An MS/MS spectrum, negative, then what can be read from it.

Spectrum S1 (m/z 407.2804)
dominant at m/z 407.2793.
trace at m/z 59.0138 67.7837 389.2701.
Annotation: The ion is C24H39O5-. tR 719 s. Energy setting: 30.
Assigned peaks: 59.0138 = C2H3O2- | 389.2701 = C24H37O4- (H2O lost) | 407.2793 = C24H39O5- (precursor)

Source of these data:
Instrument: Thermo Scientific Q Exactive Plus
